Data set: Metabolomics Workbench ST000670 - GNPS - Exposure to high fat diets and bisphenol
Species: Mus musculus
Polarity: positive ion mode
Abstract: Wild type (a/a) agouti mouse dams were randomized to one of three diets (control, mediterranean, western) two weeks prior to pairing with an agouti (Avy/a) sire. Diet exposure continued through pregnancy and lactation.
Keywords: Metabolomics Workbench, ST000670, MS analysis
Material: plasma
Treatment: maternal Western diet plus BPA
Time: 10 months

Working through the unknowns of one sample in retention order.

{"title": 1, "precursor": 552.4023, "rt_sec": 191, "mz_array": [125.0016, 184.0725, 359.2409, 506.3563, 524.3680, 552.4004], "intensity_array": [2, 40, 2, 10, 100, 32], "annotation": ["", "C5H15NO4P+", "", "C26H53NO6P+ loss of C2H6O", "C26H55NO7P+ loss of C2H4", "C28H59NO7P+ (precursor)"]}
Assignment: Ion C28H59NO7P+, likely [M+H]+ of C28H58NO7P; structure open. Class: Glycerophospholipids. Confidence 0.74.

{"title": 2, "precursor": 574.3839, "rt_sec": 191, "mz_array": [86.0962, 104.1062, 146.9806, 184.0723, 369.3350, 443.2635, 506.3387, 506.3634, 515.3100, 524.3713, 534.3807, 552.3342, 552.4006, 572.5351, 574.3835], "intensity_array": [2, 2, 6, 29, 5, 2, 2, 5, 29, 72, 5, 2, 62, 6, 100], "annotation": ["", "", "C2H5NaO4P+", "", "C23H45O3+", "", "", "C26H53NO6P+ loss of C2H5NaO", "C25H49NaO7P+ loss of C3H9N", "C26H55NO7P+ loss of C2H3Na", "", "", "", "", "C28H58NNaO7P+ (precursor)"]}
Assignment: Ion C28H58NNaO7P+, likely [M+Na]+ of C28H58NO7P; structure open. Class: Glycerophospholipids. Confidence 0.92.

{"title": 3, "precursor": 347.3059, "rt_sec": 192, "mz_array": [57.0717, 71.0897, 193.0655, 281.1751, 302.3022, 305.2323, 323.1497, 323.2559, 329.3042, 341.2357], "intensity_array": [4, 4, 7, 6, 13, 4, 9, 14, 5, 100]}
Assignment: Best ion formula, uncertain: C20H41O4+. What was isolated is the M+2 isotope of that ion.

{"title": 4, "precursor": 518.3199, "rt_sec": 192, "mz_array": [146.9807, 146.9887, 213.1260, 313.2729, 329.2978, 329.3477, 341.2385, 355.2466, 359.2479, 364.2531, 383.2867, 399.2745, 401.3021, 458.2639, 459.2473, 459.2776, 460.3969, 501.2409, 518.3235], "intensity_array": [7, 4, 1, 7, 3, 4, 11, 2, 18, 1, 1, 4, 6, 17, 27, 4, 3, 4, 100], "annotation": ["C2H5NaO4P+", "", "", "C19H37O3+", "", "", "", "", "", "", "", "", "", "C21H42NNaO6P+ loss of C3H8O", "C21H41NaO7P+ loss of C3H9N", "", "", "", "C24H50NNaO7P+ (precursor)"]}
Assignment: A weak lead: LPC 16:0, C24H50NO7P, [M+Na]+. This scan alone may not settle the call. Confidence 0.69.

{"title": 5, "precursor": 700.4514, "rt_sec": 193, "mz_array": [219.1745, 350.3074, 351.3077, 356.2924, 517.3911, 597.4006, 615.3409, 616.1795, 641.3851, 659.2883, 695.3527, 695.4445, 695.4727, 695.5983, 700.4543], "intensity_array": [4, 4, 100, 4, 13, 8, 12, 3, 9, 12, 3, 2, 6, 15, 45], "annotation": ["", "", "C26H39+", "", "", "", "", "", "", "", "", "", "", "", "C35H68NNaO9P+ (precursor)"]}
Assignment: A weak lead: PS O-29:1, C35H68NO9P, [M+Na]+. Another ion of the same compound would help confirm this. Confidence 0.69.

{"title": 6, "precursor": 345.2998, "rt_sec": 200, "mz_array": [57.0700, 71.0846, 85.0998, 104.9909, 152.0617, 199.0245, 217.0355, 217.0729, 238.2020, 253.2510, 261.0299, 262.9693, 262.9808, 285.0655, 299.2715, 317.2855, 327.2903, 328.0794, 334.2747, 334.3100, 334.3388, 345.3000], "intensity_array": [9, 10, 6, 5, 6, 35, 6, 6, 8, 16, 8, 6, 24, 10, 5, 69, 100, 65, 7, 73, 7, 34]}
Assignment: Ion C20H41O4+, likely [M+H]+ of C20H40O4; structure open. Some main peaks are unassigned, so the spectrum may be mixed.

{"title": 7, "precursor": 408.3072, "rt_sec": 201, "mz_array": [71.0857, 113.1349, 149.0225, 150.0882, 167.0323, 178.1198, 195.1222, 206.1494, 220.1635, 221.1761, 236.1612, 250.1785, 261.1472, 266.1752, 279.1570, 327.2939, 328.0838, 345.1958, 362.3069, 373.2037, 391.2836, 408.3082], "intensity_array": [4, 3, 100, 4, 17, 3, 2, 5, 3, 5, 10, 19, 3, 5, 8, 2, 4, 5, 6, 3, 41, 13], "annotation": ["C5H11+", "", "C8H5O3+", "", "", "", "", "", "", "C11H25O4+ loss of C13H17N", "", "C15H24NO2+ loss of C9H18O2", "", "C15H24NO3+ loss of C9H18O", "C16H23O4+ loss of C8H19N", "", "", "", "C23H40NO2+ loss of CH2O2", "", "C24H39O4+ loss of NH3", "C24H42NO4+ (precursor)"]}
Assignment: Ion C24H42NO4+, likely [M+NH4]+ of C24H38O4; structure open. Class: Benzene and substituted derivatives. Confidence 0.86.
Possible structures for C24H38O4 [M+NH4]+ (probability): Bis(2-ethylhexyl) terephthalate, CCCCC(CC)COC(=O)c1ccc(C(=O)OCC(CC)CCCC)cc1: 0.30 | bis(2-ethylhexyl) benzene-1,3-dicarboxylate, CCCCC(CC)COC(=O)c1cccc(C(=O)OCC(CC)CCCC)c1: 0.09 | dioctyl benzene-1,4-dicarboxylate, CCCCCCCCOC(=O)c1ccc(C(=O)OCCCCCCCC)cc1: 0.06 | bis(6-methylheptyl) benzene-1,3-dicarboxylate, CC(C)CCCCCOC(=O)c1cccc(C(=O)OCCCCCC(C)C)c1: 0.04 | dioctyl benzene-1,3-dicarboxylate, CCCCCCCCOC(=O)c1cccc(C(=O)OCCCCCCCC)c1: 0.04 | none of these: 0.47

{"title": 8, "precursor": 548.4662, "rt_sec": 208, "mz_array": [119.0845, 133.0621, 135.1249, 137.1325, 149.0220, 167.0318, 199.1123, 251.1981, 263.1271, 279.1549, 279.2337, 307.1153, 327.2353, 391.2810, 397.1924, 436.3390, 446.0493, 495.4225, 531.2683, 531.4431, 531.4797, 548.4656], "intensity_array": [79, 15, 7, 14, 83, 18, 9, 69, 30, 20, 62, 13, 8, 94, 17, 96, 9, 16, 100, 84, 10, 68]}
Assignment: Small ions: 137.1325 C10H17+. Formula: undetermined. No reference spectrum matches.

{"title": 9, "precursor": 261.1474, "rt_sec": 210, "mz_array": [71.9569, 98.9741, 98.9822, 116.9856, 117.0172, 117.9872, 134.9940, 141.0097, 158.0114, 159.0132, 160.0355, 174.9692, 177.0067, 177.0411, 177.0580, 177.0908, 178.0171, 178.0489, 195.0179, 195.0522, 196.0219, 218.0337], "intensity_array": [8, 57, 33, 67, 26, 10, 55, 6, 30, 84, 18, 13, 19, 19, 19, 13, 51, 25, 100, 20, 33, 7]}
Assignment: Best ion formula, uncertain: C16H21O3+. This scan alone may not settle the call. Some main peaks are unassigned, so the spectrum may be mixed.

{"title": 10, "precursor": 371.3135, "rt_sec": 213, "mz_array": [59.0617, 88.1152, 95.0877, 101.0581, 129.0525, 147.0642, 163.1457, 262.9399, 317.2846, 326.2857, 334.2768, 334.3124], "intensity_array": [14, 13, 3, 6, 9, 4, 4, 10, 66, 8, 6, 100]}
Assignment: Ion formula C22H43O4+; adduct and structure open. This scan alone may not settle the call. Some main peaks are unassigned, so the spectrum may be mixed.

{"title": 11, "precursor": 403.3412, "rt_sec": 213, "mz_array": [137.0747, 298.9409, 317.2816, 334.3118, 371.2039, 371.2271, 371.2610, 385.3332], "intensity_array": [14, 12, 34, 42, 10, 7, 3, 100], "annotation": ["", "", "C22H37O+ loss of CH10O4", "", "", "", "", "C23H45O4+ loss of H2O"]}
Assignment: Ion C23H47O5+, likely [M+H]+ of C23H46O5; structure open. This scan alone may not settle the call. Confidence 0.91.
Possible structures for C23H46O5 [M+H]+ (probability): [3-hydroxy-2,2-bis(hydroxymethyl)propyl] octadecanoate, CCCCCCCCCCCCCCCCCC(=O)OCC(CO)(CO)CO: 0.13 | [2-hydroxy-3-(2-hydroxyethoxy)propyl] octadecanoate, CCCCCCCCCCCCCCCCCC(=O)OCC(O)COCCO: 0.07 | none of these: 0.80

{"title": 12, "precursor": 515.3323, "rt_sec": 214, "mz_array": [147.0419, 149.1339, 175.0403, 231.1011, 389.3234, 391.2864, 403.3594, 453.3312, 455.3228, 455.3553, 462.2698, 471.3431, 478.2852, 478.3301, 478.3486, 478.3884, 478.4264, 480.2721, 480.3866, 498.2975, 515.3328], "intensity_array": [1, 1, 1, 5, 1, 1, 2, 31, 12, 1, 2, 38, 2, 5, 2, 51, 1, 6, 2, 2, 100], "annotation": ["", "", "", "", "", "", "", "C28H46NaO3+ loss of CH2O3", "", "", "", "C28H48NaO4+ loss of CO2", "", "", "", "", "", "", "", "", "C29H48NaO6+ (precursor)"]}
Assignment: Best ion formula, uncertain: C29H48NaO6+. This scan alone may not settle the call. Confidence 0.74.

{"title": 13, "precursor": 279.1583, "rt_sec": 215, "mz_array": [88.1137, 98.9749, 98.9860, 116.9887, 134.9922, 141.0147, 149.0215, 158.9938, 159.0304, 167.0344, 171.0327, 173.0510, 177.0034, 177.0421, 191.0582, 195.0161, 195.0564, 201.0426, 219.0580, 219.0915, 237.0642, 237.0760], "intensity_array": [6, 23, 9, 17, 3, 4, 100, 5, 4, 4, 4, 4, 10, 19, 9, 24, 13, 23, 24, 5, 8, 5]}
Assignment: Best ion formula, uncertain: C16H23O4+. Some main peaks are unassigned, so the spectrum may be mixed.

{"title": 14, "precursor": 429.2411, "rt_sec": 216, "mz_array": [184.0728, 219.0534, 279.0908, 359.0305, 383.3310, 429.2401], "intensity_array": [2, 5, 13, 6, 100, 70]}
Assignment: Best ion formula, uncertain: C22H38O6P+. May be an in-source fragment. Some main peaks are unassigned, so the spectrum may be mixed.

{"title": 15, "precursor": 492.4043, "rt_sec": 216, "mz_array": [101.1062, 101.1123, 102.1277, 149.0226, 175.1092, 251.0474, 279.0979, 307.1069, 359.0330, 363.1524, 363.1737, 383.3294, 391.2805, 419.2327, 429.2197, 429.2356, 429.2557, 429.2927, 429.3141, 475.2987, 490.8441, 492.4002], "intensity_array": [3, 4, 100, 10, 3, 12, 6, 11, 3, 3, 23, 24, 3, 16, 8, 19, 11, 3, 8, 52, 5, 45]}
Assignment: Best ion formula, uncertain: C30H54NO4+. This scan alone may not settle the call.
